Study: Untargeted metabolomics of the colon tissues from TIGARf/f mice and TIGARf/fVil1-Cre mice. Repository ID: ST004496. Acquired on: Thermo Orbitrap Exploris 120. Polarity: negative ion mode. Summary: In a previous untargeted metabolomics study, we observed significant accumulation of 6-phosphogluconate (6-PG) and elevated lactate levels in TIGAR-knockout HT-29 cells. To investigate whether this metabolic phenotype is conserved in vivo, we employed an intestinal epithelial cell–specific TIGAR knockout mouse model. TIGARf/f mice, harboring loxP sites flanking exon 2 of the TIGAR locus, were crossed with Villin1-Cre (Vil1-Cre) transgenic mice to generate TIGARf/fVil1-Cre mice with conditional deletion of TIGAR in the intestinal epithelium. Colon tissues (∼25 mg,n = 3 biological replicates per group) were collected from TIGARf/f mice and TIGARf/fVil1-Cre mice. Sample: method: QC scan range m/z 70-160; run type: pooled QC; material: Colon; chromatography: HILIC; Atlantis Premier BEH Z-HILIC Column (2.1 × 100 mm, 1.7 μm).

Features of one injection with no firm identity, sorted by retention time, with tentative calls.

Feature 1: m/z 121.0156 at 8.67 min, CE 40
strong (>30%): 121.0158 [C4HN4O- precursor]
medium (5-30%): 94.0240 66.0099 65.0146 [C3HN2- (CN2O lost)]
weak (<5%): 94.0173 93.0207
Ion formula probably C4HN4O-. The spectrum may be mixed.

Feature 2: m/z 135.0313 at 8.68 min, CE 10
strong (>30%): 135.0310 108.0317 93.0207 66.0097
Composition C5H3N4O-; not identified further. The spectrum may be mixed.

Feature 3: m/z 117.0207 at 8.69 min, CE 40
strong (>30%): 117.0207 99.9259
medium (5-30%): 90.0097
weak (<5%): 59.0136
Likely inorganic or metal-containing ion. This scan alone may not settle the call. The spectrum may be mixed.

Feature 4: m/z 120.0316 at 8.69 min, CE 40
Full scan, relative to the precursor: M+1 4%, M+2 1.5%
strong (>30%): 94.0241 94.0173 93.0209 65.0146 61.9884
Ion formula probably C4H2N5-. Some main peaks are unassigned, so the spectrum may be mixed.

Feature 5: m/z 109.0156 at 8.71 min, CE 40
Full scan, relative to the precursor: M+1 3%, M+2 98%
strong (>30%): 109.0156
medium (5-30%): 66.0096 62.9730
Ion formula probably C3HN4O-. This scan alone may not settle the call.

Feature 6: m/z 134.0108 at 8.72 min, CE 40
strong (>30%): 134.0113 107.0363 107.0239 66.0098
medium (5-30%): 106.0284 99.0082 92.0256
Unassigned. The spectrum may be mixed.

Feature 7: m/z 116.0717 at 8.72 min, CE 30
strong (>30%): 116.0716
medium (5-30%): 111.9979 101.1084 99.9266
Ion formula probably C5H10NO2-. The spectrum may be mixed.

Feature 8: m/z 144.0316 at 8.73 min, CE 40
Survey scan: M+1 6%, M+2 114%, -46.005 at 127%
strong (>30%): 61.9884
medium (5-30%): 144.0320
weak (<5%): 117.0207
Ion formula probably C6H2N5-. Some main peaks are unassigned, so the spectrum may be mixed.

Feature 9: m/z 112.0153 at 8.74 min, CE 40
strong (>30%): 112.0156 [C3H2N3O2- precursor] 68.0016 [C2N2O-•]
medium (5-30%): 109.8582 80.9481
Likely formula C3H3N3O2 ([M-H]-, ion C3H2N3O2-). The spectrum may be mixed.
Candidates for C3H3N3O2 [M-H]-, with the chance of each: Nitroimidazole, O=[N+]([O-])c1ncc[nH]1, p=26%; none of these, p=74%

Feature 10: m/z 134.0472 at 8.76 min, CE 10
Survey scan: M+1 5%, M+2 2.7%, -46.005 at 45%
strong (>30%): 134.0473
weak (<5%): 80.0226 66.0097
Composition C5H4N5-; not identified further. This scan alone may not settle the call.

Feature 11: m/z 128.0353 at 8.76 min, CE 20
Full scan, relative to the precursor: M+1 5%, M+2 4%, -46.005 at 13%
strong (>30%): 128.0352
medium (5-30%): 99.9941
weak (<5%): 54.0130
Ion formula probably C5H6NO3-.

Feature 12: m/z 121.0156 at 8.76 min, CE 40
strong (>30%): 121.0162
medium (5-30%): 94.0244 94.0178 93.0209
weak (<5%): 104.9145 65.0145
Ion formula probably C4HN4O-. The spectrum may be mixed.

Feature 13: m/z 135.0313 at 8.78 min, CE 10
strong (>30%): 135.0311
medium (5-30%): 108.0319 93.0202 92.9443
Ion formula probably C5H3N4O-. The spectrum may be mixed.

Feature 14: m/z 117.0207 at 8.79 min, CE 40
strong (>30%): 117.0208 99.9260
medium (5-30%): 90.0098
Likely inorganic or metal-containing ion. The spectrum may be mixed.

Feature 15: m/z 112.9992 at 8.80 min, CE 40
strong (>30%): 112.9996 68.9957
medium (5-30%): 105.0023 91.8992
Likely formula C3H2N2O3 ([M-H]-, ion C3HN2O3-). The spectrum may be mixed.

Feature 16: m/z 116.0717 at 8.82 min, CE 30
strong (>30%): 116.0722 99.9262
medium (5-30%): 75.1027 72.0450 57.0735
Likely formula C5H11NO2 ([M-H]-, ion C5H10NO2-). The spectrum may be mixed.

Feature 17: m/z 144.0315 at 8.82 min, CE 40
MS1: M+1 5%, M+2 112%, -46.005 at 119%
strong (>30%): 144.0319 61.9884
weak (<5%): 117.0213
Ion formula probably C6H2N5-. Some main peaks are unassigned, so the spectrum may be mixed.

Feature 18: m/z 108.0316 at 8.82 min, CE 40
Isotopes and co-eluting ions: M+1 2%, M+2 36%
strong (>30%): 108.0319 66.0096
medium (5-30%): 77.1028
Likely formula C3H3N5 ([M-H]-, ion C3H2N5-). This scan alone may not settle the call.

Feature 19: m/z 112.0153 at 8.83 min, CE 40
strong (>30%): 112.0156 [C3H2N3O2- precursor] 68.0016 [C2N2O-•]
medium (5-30%): 98.9913
Composition C3H2N3O2-; not identified further. This scan alone may not settle the call. The spectrum may be mixed.

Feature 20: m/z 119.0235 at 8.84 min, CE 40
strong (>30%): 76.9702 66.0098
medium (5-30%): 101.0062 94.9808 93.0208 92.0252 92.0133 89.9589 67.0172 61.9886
No confident match or formula. The spectrum may be mixed.

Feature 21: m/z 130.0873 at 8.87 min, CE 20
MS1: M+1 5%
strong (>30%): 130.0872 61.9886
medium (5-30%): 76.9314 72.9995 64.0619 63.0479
Ion formula probably C6H12NO2-.

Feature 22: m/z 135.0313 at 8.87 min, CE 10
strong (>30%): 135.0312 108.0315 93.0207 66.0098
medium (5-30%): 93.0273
Composition C5H3N4O-; not identified further. The spectrum may be mixed.

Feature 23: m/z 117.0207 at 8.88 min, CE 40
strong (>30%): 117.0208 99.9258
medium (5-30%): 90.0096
Likely inorganic or metal-containing ion. The spectrum may be mixed.

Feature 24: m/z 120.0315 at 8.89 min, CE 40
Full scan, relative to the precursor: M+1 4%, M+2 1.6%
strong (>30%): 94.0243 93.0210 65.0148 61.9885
Ion formula probably C4H2N5-. Some main peaks are unassigned, so the spectrum may be mixed.

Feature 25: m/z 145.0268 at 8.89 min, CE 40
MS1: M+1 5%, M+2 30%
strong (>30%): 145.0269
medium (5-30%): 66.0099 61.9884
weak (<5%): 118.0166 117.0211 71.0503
Ion formula probably C5HN6-. This scan alone may not settle the call.

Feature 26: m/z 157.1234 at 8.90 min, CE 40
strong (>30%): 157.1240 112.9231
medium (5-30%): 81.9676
Composition C9H17O2-; not identified further. This scan alone may not settle the call. The spectrum may be mixed.

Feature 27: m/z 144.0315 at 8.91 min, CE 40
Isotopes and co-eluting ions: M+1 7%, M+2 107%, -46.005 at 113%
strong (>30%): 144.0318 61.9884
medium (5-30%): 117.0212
Ion formula probably C6H2N5-. Some main peaks are unassigned, so the spectrum may be mixed.

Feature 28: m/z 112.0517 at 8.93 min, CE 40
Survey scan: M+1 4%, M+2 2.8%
strong (>30%): 112.0516 [C4H6N3O- precursor]
medium (5-30%): 68.0017 [C2N2O-•]
weak (<5%): 66.0246
Likely formula C4H7N3O ([M-H]-, ion C4H6N3O-). This scan alone may not settle the call.
Candidates for C4H7N3O [M-H]-, with the chance of each: 3-cyano-1,1-dimethylurea, CN(C)C(=O)NC#N, p=32%; Creatinine, CN1CC(=O)NC1=N, p=12%; none of these, p=56%

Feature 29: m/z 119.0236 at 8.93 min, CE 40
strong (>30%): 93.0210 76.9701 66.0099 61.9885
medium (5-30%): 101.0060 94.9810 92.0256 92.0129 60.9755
No confident match or formula. The spectrum may be mixed.
